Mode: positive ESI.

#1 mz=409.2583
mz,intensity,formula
57.0706,112,C4H9+
67.0548,129,C5H7+
69.0705,301,C5H9+
74.0970,999,
81.0704,293,C6H9+
93.0701,188,C7H9+
95.0860,224,C7H11+
109.1017,136,C8H13+
121.1014,150,
149.0960,271,C10H13O+
151.1119,238,C10H15O+
219.0271,135,
223.1312,131,
225.1476,166,
Best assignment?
Tentative composition C23H37O6+. The call may need more than this one scan. Retention time: 8.7 min.

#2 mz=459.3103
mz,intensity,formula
57.0704,121,C4H9+
74.0970,999,
81.0699,114,C6H9+
83.0858,102,C6H11+
95.0857,191,C7H11+
107.0855,130,C8H11+
121.1011,129,
218.9744,164,
219.1374,128,C14H19O2+
329.2110,108,C21H29O3+
345.2553,107,
363.2669,227,
423.2887,330,C28H39O3+
441.3016,226,C28H41O4+
Which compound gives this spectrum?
Tentative composition C28H43O5+. Retention time: 8.7 min.

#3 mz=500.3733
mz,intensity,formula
57.0706,87,C4H9+
60.0451,72,C2H6NO+
74.0970,999,C4H12N+
81.0705,75,C6H9+
95.0858,97,C7H11+
107.0860,83,C8H11+
109.1013,102,C8H13+
121.1014,110,
123.1170,66,C9H15+
133.1010,69,
135.1169,84,
147.1171,83,C11H15+
159.1169,73,C12H15+
218.2473,76,
Identity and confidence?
Tentative composition C31H50NO4+. Retention time: 8.7 min.

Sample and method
Source given for the study: environmental samples
MS platform: Q Exactive HF
Preparation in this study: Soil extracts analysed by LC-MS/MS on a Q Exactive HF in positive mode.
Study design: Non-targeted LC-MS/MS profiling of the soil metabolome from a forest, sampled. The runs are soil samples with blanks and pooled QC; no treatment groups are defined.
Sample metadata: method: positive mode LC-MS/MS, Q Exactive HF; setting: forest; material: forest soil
Study: Tuebingen Forest Soil Meta-Metabolome
Tags: Soil, Meta-Metabolome
